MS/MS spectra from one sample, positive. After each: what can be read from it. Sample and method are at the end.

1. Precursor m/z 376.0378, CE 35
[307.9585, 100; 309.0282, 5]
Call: Likely inorganic or metal-containing ion. A better scan would help confirm this. Observed at 55.8 min.

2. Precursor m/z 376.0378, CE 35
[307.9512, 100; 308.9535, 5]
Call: Likely inorganic or metal-containing ion. Observed at 55.8 min.

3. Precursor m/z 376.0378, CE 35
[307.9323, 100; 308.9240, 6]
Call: Likely inorganic or metal-containing ion. A better scan would help confirm this. Observed at 55.8 min.

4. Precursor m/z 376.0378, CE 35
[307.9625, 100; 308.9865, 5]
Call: Likely inorganic or metal-containing ion. A better scan would help confirm this. Observed at 55.9 min.

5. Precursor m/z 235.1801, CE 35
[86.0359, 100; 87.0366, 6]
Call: Ion formula probably C14H23N2O+. Much of the strong signal is not assigned to this ion. Observed at 55.9 min.

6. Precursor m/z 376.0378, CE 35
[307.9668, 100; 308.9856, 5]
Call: Likely inorganic or metal-containing ion. A better scan would help confirm this. Observed at 55.9 min.

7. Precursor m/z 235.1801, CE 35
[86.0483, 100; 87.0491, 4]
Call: Ion formula probably C14H23N2O+. Observed at 55.9 min.

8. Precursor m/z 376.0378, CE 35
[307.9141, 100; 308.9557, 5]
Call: Likely inorganic or metal-containing ion. A better scan would help confirm this. Observed at 55.9 min.

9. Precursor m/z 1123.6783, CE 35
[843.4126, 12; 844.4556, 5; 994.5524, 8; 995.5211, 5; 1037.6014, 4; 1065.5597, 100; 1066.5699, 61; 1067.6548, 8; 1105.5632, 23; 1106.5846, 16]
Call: Ion formula probably C60H92N8NaO11+. A better scan would help confirm this. Much of the strong signal is not assigned to this ion. Observed at 55.9 min.

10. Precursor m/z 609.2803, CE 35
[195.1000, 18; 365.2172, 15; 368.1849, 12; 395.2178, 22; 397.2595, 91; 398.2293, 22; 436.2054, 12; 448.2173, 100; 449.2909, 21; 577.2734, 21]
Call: [M+H]+ of C33H40N2O9; best candidate, uncertain: Reserpine, COC(=O)C1C2CC3c4[nH]c5cc(OC)ccc5c4CCN3CC2CC(OC(=O)c2cc(OC)c(OC)c(OC)c2)C1OC. A better scan would help confirm this. Observed at 55.9 min.
Possible structures for C33H40N2O9 [M+H]+ (probability): Reserpine, COC(=O)C1C2CC3c4[nH]c5cc(OC)ccc5c4CCN3CC2CC(OC(=O)c2cc(OC)c(OC)c(OC)c2)C1OC (57%); Methoserpidine, COC(=O)C1C2CC3c4[nH]c5ccc(OC)cc5c4CCN3CC2CC(OC(=O)c2cc(OC)c(OC)c(OC)c2)C1OC (5%); other (38%)
Peak formulas, by exact mass: 195.1000 C11H15O3+; 365.2172 C17H33O8+; 368.1849 C22H26NO4+

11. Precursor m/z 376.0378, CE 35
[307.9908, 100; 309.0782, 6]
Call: Likely inorganic or metal-containing ion. A better scan would help confirm this. Observed at 55.9 min.

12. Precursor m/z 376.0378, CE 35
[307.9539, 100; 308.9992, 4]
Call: Likely inorganic or metal-containing ion. A better scan would help confirm this. Observed at 56.0 min.

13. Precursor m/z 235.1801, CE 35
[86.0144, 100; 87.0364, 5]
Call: Ion formula probably C14H23N2O+. Observed at 56.0 min.

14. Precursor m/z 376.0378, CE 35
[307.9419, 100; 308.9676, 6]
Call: Likely inorganic or metal-containing ion. A better scan would help confirm this. Observed at 56.0 min.

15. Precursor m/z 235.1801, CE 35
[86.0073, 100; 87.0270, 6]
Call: Ion formula probably C14H23N2O+. Much of the strong signal is not assigned to this ion. Observed at 56.0 min.

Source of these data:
Species named by the depositors: Cucurbita maxima
Mass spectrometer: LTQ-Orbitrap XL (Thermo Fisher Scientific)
Run details: treatment: raw; organism: Cucurbita maxima; tissue: fruit; isolate: KDRI2022_SE67_CM0001
Dataset: LC-MS analysis of boiled squash
